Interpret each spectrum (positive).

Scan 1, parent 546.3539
546.3588: 13.3 = C26H54NNaO7P+ precursor, 487.2810: 38.3 = C23H45NaO7P+, 341.3058: 29.3 = C21H41O3+, 146.9822: 100.0 = C2H5NaO4P+, 104.1073: 25.9 = C5H14NO+
95.0857: 8.9 = C7H11+, 86.0967: 42.4 = C5H12N+, 85.1015: 10.7 = C6H13+, 71.0860: 10.9 = C5H11+, 57.0705: 12.8 = C4H9+
-> C26H54NNaO7P+; most likely C26H54NO7P as [M+Na]+. No structure assigned. Likely class: Glycerophospholipids. It comes off at 404 s.

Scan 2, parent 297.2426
279.2321: 52.4 = C18H31O2+, 243.2120: 13.4 = C18H27+, 165.1276: 11.9 = C11H17O+, 147.1170: 51.6 = C11H15+, 135.1171: 8.6 = C10H15+
121.1017: 12.1 = C9H13+, 109.1013: 10.8 = C8H13+, 99.0807: 80.9 = C6H11O+, 95.0857: 30.0 = C7H11+, 91.0545: 9.5 = C7H7+
81.0702: 42.8 = C6H9+, 71.0859: 100.0 = C5H11+, 67.0547: 22.2 = C5H7+, 62.0605: 9.4
-> A weak lead: FA 18:2;O, C18H32O3, [M+H]+. It comes off at 405 s.

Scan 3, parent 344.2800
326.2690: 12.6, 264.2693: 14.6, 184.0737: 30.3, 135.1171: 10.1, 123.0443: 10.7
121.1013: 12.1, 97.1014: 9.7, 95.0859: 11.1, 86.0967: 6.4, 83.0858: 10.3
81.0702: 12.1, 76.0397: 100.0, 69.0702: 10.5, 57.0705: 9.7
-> Losses from the precursor: H2O to 326.2690. By mass alone: 135.1171 C10H15+, 123.0443 C7H7O2+, 121.1013 C9H13+, 97.1014 C7H13+, 95.0859 C7H11+, 86.0967 C5H12N+, 83.0858 C6H11+, 81.0702 C6H9+, 76.0397 C2H6NO2+, 69.0702 C5H9+, 57.0705 C4H9+. It comes off at 407 s.

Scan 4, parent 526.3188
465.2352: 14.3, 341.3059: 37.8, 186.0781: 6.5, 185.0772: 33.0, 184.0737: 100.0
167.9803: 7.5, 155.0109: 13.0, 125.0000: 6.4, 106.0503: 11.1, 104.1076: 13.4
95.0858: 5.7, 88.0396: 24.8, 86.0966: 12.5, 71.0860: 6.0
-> By mass alone: 106.0503 C3H8NO3+, 104.1076 C5H14NO+, 95.0858 C7H11+, 88.0396 C3H6NO2+, 86.0966 C5H12N+, 71.0860 C5H11+. It comes off at 408 s.

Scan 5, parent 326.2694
326.2703: 21.6 = C19H36NO3+ precursor, 193.0581: 6.1, 135.1169: 9.3 = C10H15+, 121.1014: 23.8 = C9H13+, 109.1012: 8.5 = C8H13+
107.0854: 6.1 = C8H11+, 97.1014: 7.2 = C7H13+, 95.0861: 11.0 = C7H11+, 83.0858: 7.1 = C6H11+, 81.0704: 19.4 = C6H9+
79.0549: 6.9 = C6H7+, 76.0397: 100.0 = C2H6NO2+, 69.0704: 9.5 = C5H9+, 67.0547: 7.7 = C5H7+
-> Probably FA 17:1 amide of glycine, C19H35NO3, as [M+H]+. It comes off at 408 s.

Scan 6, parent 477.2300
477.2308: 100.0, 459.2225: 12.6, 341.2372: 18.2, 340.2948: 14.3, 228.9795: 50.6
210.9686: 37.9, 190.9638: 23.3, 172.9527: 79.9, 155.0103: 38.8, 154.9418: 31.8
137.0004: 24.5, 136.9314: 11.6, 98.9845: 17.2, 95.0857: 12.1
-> By mass alone: 95.0857 C7H11+. It comes off at 409 s.

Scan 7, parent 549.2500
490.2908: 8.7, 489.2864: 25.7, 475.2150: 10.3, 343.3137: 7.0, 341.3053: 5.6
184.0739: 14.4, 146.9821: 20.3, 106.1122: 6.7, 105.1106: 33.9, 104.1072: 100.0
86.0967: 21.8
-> By mass alone: 104.1072 C5H14NO+, 86.0967 C5H12N+. Often a marker: 104.1072 (choline); isomers are possible. It comes off at 412 s.

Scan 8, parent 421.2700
304.1734: 4.4, 300.7036: 5.0, 289.1464: 4.6, 155.0106: 100.0 = C3H8O5P+, 123.1172: 4.9 = C9H15+
109.1013: 5.8 = C8H13+, 98.9841: 34.4 = H4O4P+, 97.1015: 8.7 = C7H13+, 95.0857: 16.7 = C7H11+, 85.1014: 10.2 = C6H13+
81.0705: 7.0 = C6H9+, 71.0859: 15.9 = C5H11+, 69.0706: 5.1 = C5H9+, 57.0704: 27.3 = C4H9+
-> Tentative composition C21H42O6P+. It comes off at 415 s.
Possible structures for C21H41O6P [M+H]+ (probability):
CPA(18:0/0:0), CCCCCCCCCCCCCCCCCC(=O)OCC1COP(=O)(O)O1 41%
none of these 59%

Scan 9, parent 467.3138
467.3138: 100.0 = C28H44NaO4+ precursor, 318.2488: 2.1, 317.2457: 10.2 = C19H34NaO2+, 313.2735: 1.3 = C19H37O3+, 294.3156: 1.1
155.0103: 0.5
-> Tentative composition C28H44NaO4+. This scan alone may not settle the call. It comes off at 415 s.

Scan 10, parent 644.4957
177.1126: 15.8 = C8H17O4+, 133.0859: 60.9 = C6H13O3+, 104.1072: 4.3, 89.0599: 100.0 = C4H9O2+, 87.0444: 5.9 = C4H7O2+
59.0496: 10.7 = C3H7O+
-> C32H70NO11+; most likely C32H66O11 as [M+NH4]+. No structure assigned. Likely class: Organooxygen compounds. It comes off at 416 s.
Possible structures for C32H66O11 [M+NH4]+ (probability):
CCCCCCCCCCCCOCCOCCOCCOCCOCCOCCOCCOCCOCCOCCO 37%
CC(C)CC(C)CC(CC(C)C)OCCOCCOCCOCCOCCOCCOCCOCCOCCOCCO 6%
CCCCCCCCCCC(C)OCCOCCOCCOCCOCCOCCOCCOCCOCCOCCO (in silico) 4%
none of these 53%

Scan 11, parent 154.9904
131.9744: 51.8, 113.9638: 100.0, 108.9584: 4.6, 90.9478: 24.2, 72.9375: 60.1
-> Likely inorganic or metal-containing ion. It comes off at 416 s.

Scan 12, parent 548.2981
489.2851: 7.7, 488.2843: 29.9, 461.2661: 12.3, 342.3110: 6.8, 341.3062: 11.9 = C21H41O3+
207.9985: 6.1 = C3H8NNaO6P+, 184.0741: 4.6, 146.9820: 19.0 = C2H5NaO4P+, 105.1105: 22.1, 104.1071: 100.0 = C5H14NO+
87.1001: 4.7, 86.0965: 15.1 = C5H12N+
-> A weak lead: LPS 18:0, C24H48NO9P, [M+Na]+. It comes off at 417 s.

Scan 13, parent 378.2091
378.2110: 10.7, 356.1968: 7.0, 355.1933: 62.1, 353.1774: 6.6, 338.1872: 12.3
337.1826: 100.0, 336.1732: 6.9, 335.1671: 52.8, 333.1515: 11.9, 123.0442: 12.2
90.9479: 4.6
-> Losses from the precursor: C2H7N to 333.1515. By mass alone: 123.0442 C7H7O2+. It comes off at 417 s.

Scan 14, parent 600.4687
415.2555: 13.2 = C18H39O10+, 184.0728: 4.8, 177.1122: 19.0 = C8H17O4+, 133.0861: 69.6 = C6H13O3+, 104.1070: 6.4
89.0599: 100.0 = C4H9O2+, 59.0497: 4.4 = C3H7O+
-> Likely Polidocanol, CCCCCCCCCCCCOCCOCCOCCOCCOCCOCCOCCOCCOCCO or a close isomer (C30H62O10, [M+NH4]+). Likely class: Organooxygen compounds. It comes off at 418 s.
Possible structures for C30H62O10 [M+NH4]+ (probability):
Polidocanol, CCCCCCCCCCCCOCCOCCOCCOCCOCCOCCOCCOCCOCCO 84%
none of these 16%

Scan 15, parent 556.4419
371.2290: 16.3 = C16H35O9+, 217.0863: 4.4, 177.1124: 15.2 = C8H17O4+, 151.0759: 5.5 = C9H11O2+, 133.0862: 61.0 = C6H13O3+
104.1071: 4.6, 89.0599: 100.0 = C4H9O2+, 87.0443: 5.7 = C4H7O2+
-> Likely Octaethylene glycol monododecyl ether, CCCCCCCCCCCCOCCOCCOCCOCCOCCOCCOCCOCCO or a close isomer (C28H58O9, [M+NH4]+). It comes off at 419 s.
Possible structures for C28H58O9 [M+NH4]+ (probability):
Octaethylene glycol monododecyl ether, CCCCCCCCCCCCOCCOCCOCCOCCOCCOCCOCCOCCO 73%
none of these 27%

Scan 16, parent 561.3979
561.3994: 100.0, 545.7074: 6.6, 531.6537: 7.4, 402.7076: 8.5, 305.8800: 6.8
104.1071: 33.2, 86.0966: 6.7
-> By mass alone: 104.1071 C5H14NO+, 86.0966 C5H12N+. Often a marker: 104.1071 (choline), 86.0966 (leucine or isoleucine immonium); isomers are possible. It comes off at 419 s.

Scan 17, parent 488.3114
488.3122: 12.4 = C23H48NNaO6P+ precursor, 445.2701: 100.0 = C21H43NaO6P+, 427.2596: 4.6 = C21H41NaO5P+, 176.9925: 34.0 = C3H7NaO5P+, 164.9854: 4.7
145.9979: 7.7 = C2H6NNaO3P+
-> Probably LPE O-18:1, C23H48NO6P, as [M+Na]+. It comes off at 421 s.

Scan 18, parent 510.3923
510.3929: 10.5 = C26H57NO6P+ precursor, 184.0735: 14.6 = C5H15NO4P+, 145.0862: 16.9 = C7H13O3+, 124.9999: 6.4 = C2H6O4P+, 104.1072: 100.0 = C5H14NO+
86.0966: 10.6 = C5H12N+, 60.0813: 5.2 = C3H10N+
-> C26H57NO6P+; most likely C26H56NO6P as [M+H]+. No structure assigned. Likely class: Glycerophospholipids. It comes off at 423 s.

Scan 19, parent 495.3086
229.0476: 11.3 = C6H14O7P+, 173.0213: 21.1 = C3H10O6P+, 155.0107: 100.0 = C3H8O5P+, 109.1014: 6.0 = C8H13+, 98.9843: 58.0 = H4O4P+
97.1014: 5.0 = C7H13+, 95.0857: 9.9 = C7H11+, 83.0858: 5.6 = C6H11+, 81.0701: 8.8 = C6H9+, 69.0703: 4.3 = C5H9+
67.0547: 4.8 = C5H7+
-> C24H48O8P+; most likely C24H47O8P as [M+H]+. No structure assigned. Likely class: Glycerophospholipids. It comes off at 425 s.

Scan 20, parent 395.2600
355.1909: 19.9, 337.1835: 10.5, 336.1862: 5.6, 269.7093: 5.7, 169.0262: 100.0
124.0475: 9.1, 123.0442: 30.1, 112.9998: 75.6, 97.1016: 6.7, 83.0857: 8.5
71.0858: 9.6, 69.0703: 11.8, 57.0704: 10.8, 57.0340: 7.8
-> By mass alone: 123.0442 C7H7O2+, 97.1016 C7H13+, 83.0857 C6H11+, 71.0858 C5H11+, 69.0703 C5H9+, 57.0704 C4H9+, 57.0340 C3H5O+. It comes off at 425 s.

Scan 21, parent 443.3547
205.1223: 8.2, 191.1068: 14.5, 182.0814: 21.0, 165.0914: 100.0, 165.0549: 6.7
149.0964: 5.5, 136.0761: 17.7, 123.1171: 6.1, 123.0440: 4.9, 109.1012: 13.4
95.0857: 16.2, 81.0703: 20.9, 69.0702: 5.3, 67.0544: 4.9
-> Ranked ion formulas (unconfirmed): C26H51O3S+, score 0.08. By mass alone: 165.0914 C10H13O2+, 149.0964 C10H13O+, 136.0761 C8H10NO+, 123.1171 C9H15+, 109.1012 C8H13+, 95.0857 C7H11+, 81.0703 C6H9+, 69.0702 C5H9+. Often a marker: 136.0761 (tyrosine immonium); isomers are possible. It comes off at 425 s.

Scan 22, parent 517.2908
517.2913: 84.9 = C24H47NaO8P+ precursor, 471.2995: 5.1, 425.2432: 22.9 = C21H39NaO5P+, 388.2872: 4.8, 379.2540: 5.2
323.2260: 9.7, 251.0293: 65.7 = C6H13NaO7P+, 234.1290: 4.4, 195.0030: 32.0 = C3H9NaO6P+, 176.9927: 100.0 = C3H7NaO5P+
167.0240: 5.2, 149.0128: 6.5, 131.0017: 6.1, 104.1072: 8.6
-> A weak lead: LPG O-18:2, C24H47O8P, [M+Na]+. It comes off at 425 s.

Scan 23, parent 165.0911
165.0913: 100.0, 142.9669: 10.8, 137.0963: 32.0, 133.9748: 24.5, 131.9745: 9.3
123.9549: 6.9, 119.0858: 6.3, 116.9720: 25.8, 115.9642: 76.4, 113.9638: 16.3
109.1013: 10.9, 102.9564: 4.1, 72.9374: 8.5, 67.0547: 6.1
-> C10H13O2+; most likely C10H12O2 as [M+H]+. No structure assigned. Much of the strong signal is not assigned to this ion. It comes off at 428 s.

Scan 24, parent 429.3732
429.3752: 9.6 = C29H49O2+ precursor, 311.2929: 8.2, 205.1228: 16.7 = C13H17O2+, 166.0948: 4.2, 165.0914: 100.0 = C10H13O2+
95.0857: 4.2 = C7H11+, 85.0286: 36.3 = C4H5O2+
-> Ion formula C29H49O2+; adduct and structure open. This scan alone may not settle the call. It comes off at 429 s.

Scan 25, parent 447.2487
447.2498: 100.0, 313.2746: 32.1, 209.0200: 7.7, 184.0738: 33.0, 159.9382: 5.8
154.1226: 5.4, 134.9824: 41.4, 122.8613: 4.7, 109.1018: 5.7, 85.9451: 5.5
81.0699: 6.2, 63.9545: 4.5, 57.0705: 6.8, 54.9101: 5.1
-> By mass alone: 154.1226 C9H16NO+, 109.1018 C8H13+, 81.0699 C6H9+, 57.0705 C4H9+. It comes off at 431 s.

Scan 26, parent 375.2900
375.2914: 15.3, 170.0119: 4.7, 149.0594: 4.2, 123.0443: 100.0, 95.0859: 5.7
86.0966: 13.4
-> By mass alone: 123.0443 C7H7O2+, 95.0859 C7H11+, 86.0966 C5H12N+. It comes off at 432 s.

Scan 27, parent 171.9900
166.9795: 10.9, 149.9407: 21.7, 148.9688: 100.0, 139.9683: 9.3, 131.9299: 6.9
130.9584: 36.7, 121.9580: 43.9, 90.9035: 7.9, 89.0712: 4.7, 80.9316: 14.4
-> Likely inorganic or metal-containing ion. It comes off at 433 s.

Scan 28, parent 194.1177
194.1177: 100.0 = C11H16NO2+ precursor, 188.9247: 5.4, 135.0442: 71.9 = C8H7O2+, 109.9586: 7.3, 58.0657: 18.5 = C3H8N+
-> Tentatively (4-carboxyphenyl)methyl-trimethylazanium, C[N+](C)(C)Cc1ccc(C(=O)O)cc1 (C11H16NO2, [M]+). It comes off at 433 s.
Possible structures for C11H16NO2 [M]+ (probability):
(4-carboxyphenyl)methyl-trimethylazanium, C[N+](C)(C)Cc1ccc(C(=O)O)cc1 56%
(3-carboxyphenyl)methyl-trimethylazanium, C[N+](C)(C)Cc1cccc(C(=O)O)c1 6%
none of these 38%

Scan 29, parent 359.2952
359.2946: 21.2 = C24H39O2+ precursor, 163.0756: 18.8 = C10H11O2+, 149.0599: 11.5 = C9H9O2+, 137.0598: 7.2 = C8H9O2+, 123.0443: 100.0 = C7H7O2+
97.1015: 11.0 = C7H13+, 83.0858: 9.3 = C6H11+, 69.0703: 15.4 = C5H9+, 55.0548: 7.3 = C4H7+
-> Tentative composition C24H39O2+. This scan alone may not settle the call. It comes off at 434 s.

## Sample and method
Source: Mus musculus
MS platform: Q Exactive
Material: caecum
Method: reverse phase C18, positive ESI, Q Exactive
Extract: methanol-water (1:1)
Project: ABX 3D Mouse Plates 1-16
Keywords: 3DMouse
Repository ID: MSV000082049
